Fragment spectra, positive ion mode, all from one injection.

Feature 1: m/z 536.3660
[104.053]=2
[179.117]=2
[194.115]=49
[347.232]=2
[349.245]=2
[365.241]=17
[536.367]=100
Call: Tentative composition C27H51N3NaO6+. Eluted at 195 s.
Annotated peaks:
- 179.117 = C10H15N2O+
- 194.115 = C9H17NNaO2+
- 347.232 = C18H32N2NaO3+
- 349.245 = C18H34N2NaO3+
- 365.241 = C18H34N2NaO4+
- 536.367 = precursor

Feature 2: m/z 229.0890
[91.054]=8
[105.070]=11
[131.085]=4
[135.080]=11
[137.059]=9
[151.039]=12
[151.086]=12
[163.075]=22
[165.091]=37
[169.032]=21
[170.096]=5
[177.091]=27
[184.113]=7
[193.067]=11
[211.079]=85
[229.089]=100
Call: Tentative composition C11H17O3S+. Eluted at 197 s.
Annotated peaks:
- 91.054 = C7H7+
- 105.070 = C8H9+
- 131.085 = C10H11+ (CH6O3S lost)
- 135.080 = C9H11O+ (C2H6O2S lost)
- 137.059 = C8H9O2+ (C3H8OS lost)
- 151.039 = C8H7O3+ (C3H10S lost)
- 163.075 = C10H11O2+ (CH6OS lost)
- 165.091 = C10H13O2+ (CH4OS lost)
- 169.032 = C8H9O2S+ (C3H8O lost)
- 177.091 = C11H13O2+ (H4OS lost)
- 193.067 = C11H13OS+ (2 H2O lost)
- 211.079 = C11H15O2S+ (H2O lost)
- 229.089 = precursor

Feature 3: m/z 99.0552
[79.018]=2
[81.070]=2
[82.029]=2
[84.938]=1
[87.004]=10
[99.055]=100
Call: Ion formula C4H7N2O+; adduct and structure open. A better scan would help confirm this. Eluted at 199 s.

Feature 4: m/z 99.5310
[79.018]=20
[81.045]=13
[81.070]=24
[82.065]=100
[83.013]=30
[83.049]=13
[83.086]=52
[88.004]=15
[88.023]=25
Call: Unassigned. Eluted at 199 s.

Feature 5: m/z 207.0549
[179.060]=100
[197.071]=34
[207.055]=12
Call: [M+H-H2O]+ of C13H8N2O2, probably phenazine-1-carboxylic acid, O=C(O)c1cccc2nc3ccccc3nc12. Eluted at 200 s.
Structure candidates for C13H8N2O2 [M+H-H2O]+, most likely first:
- phenazine-1-carboxylic acid, O=C(O)c1cccc2nc3ccccc3nc12: 0.88
- something else: 0.12
Annotated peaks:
- 179.060 = C12H7N2+ (CO lost)
- 207.055 = precursor

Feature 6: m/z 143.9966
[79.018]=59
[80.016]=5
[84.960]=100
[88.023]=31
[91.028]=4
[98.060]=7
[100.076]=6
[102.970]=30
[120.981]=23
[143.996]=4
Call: Reads as calcium adduct ion (CaC3H6NO3+). Eluted at 201 s.

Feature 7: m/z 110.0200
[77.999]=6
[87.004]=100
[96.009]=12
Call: Reads as magnesium adduct ion (MgC2H4N3O+). Eluted at 201 s.

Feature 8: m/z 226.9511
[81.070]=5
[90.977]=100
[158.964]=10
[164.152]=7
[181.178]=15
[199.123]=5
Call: Reads as salt cluster ion (C3HO4F3Na3+). A better scan would help confirm this. Eluted at 205 s.

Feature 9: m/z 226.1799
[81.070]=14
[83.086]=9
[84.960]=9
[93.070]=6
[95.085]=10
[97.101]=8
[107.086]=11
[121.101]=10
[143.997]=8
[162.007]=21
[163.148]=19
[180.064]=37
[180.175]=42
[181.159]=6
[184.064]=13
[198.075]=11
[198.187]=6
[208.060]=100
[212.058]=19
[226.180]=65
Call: Ion formula C13H24NO2+; adduct and structure open. A better scan would help confirm this. Eluted at 206 s.

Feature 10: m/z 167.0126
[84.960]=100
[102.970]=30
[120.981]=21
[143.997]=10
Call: Likely inorganic or metal-containing ion. Eluted at 208 s.

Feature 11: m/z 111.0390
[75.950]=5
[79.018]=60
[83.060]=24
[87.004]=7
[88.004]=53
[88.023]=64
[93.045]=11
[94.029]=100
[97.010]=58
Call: Not annotated. Eluted at 208 s.

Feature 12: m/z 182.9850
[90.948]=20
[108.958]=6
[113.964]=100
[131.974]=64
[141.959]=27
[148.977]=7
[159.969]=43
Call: Likely inorganic or metal-containing ion. Eluted at 208 s.

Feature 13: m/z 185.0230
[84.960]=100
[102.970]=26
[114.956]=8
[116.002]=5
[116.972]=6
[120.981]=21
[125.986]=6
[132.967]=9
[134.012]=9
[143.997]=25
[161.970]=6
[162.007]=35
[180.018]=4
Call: Reads as calcium adduct ion (CaC5H9N2O3+). Eluted at 217 s.

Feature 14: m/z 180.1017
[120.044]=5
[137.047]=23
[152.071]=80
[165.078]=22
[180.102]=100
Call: Tentatively ethyl 4-(methylamino)benzoate, CCOC(=O)c1ccc(NC)cc1 (C10H13NO2, [M+H]+). Likely class: Benzene and substituted derivatives. Eluted at 218 s.
Structure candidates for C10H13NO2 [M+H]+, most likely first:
- ethyl 4-(methylamino)benzoate, CCOC(=O)c1ccc(NC)cc1: 0.54
- something else: 0.46
Annotated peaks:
- 120.044 = C7H6NO+ (C3H8O lost)
- 137.047 = C7H7NO2+•
- 152.071 = C8H10NO2+ (C2H4 lost)
- 165.078 = C9H11NO2+•
- 180.102 = precursor

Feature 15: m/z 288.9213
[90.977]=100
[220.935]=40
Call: Likely inorganic or metal-containing ion. A better scan would help confirm this. Eluted at 220 s.

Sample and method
Organism or sample type: Homo sapiens
Mass spectrometer: Q Exactive
Clinical group: no disease reported
Method: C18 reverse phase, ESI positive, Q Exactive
Extract: methanol-water (1:1)
Material: tooth powder
Title: phase2 1000 teeth
